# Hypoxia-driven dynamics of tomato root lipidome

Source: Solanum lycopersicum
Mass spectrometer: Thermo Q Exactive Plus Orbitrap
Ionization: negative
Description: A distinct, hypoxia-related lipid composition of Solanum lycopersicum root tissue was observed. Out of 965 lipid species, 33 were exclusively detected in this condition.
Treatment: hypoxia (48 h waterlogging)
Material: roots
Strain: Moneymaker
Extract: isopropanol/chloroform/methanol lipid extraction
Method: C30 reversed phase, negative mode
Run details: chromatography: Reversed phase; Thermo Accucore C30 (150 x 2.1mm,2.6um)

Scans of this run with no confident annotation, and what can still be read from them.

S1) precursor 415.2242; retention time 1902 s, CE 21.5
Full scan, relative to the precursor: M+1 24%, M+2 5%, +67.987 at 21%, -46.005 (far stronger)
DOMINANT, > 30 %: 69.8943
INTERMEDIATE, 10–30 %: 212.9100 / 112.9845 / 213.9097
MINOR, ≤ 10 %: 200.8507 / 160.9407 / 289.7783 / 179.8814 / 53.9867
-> Tentative composition C23H31N2O5-. A better scan would help confirm this. Much of the strong signal is not assigned to this ion.

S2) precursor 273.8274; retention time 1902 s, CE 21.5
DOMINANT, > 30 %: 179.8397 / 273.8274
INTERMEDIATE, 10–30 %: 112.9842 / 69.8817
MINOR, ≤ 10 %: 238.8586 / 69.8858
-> Likely inorganic or metal-containing ion. A better scan would help confirm this.

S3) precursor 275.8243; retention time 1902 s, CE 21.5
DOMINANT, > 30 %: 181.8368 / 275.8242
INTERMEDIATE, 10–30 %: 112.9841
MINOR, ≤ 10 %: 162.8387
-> Likely inorganic or metal-containing ion. A better scan would help confirm this.

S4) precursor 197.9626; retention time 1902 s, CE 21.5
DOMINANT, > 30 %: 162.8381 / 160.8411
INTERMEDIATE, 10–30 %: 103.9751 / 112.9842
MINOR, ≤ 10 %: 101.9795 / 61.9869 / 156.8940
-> Likely inorganic or metal-containing ion. The spectrum may be mixed.

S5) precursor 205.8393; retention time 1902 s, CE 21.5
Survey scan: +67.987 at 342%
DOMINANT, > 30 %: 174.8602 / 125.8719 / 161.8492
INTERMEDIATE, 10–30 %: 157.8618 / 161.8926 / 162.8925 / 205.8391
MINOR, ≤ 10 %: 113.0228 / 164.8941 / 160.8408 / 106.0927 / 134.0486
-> Likely inorganic or metal-containing ion.

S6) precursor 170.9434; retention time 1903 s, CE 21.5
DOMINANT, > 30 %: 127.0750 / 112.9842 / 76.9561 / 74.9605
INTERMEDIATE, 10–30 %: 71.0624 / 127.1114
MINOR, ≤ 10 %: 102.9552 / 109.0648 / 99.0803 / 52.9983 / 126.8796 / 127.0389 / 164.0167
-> Likely inorganic or metal-containing ion. The spectrum may be mixed.

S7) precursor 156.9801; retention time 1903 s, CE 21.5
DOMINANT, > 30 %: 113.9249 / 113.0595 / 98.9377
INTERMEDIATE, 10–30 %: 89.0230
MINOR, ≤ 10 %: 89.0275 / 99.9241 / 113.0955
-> Likely inorganic or metal-containing ion. The spectrum may be mixed.

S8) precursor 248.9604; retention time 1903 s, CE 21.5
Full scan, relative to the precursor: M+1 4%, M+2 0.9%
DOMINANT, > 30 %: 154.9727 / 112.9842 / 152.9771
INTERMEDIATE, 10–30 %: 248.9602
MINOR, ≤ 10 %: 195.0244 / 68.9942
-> Likely inorganic or metal-containing ion.

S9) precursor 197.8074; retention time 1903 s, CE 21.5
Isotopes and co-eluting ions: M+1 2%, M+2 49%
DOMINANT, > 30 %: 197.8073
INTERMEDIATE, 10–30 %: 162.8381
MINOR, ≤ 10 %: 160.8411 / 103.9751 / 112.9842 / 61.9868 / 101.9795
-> Likely inorganic or metal-containing ion.

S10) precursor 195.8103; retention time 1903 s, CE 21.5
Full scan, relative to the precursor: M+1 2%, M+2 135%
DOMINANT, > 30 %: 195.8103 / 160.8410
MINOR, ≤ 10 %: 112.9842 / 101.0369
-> Likely inorganic or metal-containing ion.

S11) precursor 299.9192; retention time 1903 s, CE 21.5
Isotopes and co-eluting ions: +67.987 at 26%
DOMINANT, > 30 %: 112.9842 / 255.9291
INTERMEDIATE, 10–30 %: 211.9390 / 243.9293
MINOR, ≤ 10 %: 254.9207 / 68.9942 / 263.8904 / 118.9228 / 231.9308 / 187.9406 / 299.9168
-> Likely inorganic or metal-containing ion.

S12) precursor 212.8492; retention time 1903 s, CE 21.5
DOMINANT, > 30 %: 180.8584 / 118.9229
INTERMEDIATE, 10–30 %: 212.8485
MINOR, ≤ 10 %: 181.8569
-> Likely inorganic or metal-containing ion. The spectrum may be mixed.

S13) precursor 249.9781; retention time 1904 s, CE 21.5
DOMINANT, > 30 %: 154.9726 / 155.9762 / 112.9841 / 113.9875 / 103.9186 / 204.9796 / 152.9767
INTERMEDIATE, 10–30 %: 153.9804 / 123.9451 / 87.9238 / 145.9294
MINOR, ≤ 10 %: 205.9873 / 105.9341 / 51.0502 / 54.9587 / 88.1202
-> Likely inorganic or metal-containing ion. The spectrum may be mixed.

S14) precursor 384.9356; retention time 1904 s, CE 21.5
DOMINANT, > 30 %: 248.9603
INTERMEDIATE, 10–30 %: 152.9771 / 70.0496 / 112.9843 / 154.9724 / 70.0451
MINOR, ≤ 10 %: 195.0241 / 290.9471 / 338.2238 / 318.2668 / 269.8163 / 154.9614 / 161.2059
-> Likely inorganic or metal-containing ion. The spectrum may be mixed.

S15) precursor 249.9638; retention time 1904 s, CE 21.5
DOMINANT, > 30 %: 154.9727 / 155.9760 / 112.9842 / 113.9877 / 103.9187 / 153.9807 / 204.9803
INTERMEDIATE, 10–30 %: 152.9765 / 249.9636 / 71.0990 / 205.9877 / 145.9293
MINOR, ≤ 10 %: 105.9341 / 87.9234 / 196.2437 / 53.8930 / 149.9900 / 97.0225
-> Likely inorganic or metal-containing ion. The spectrum may be mixed.
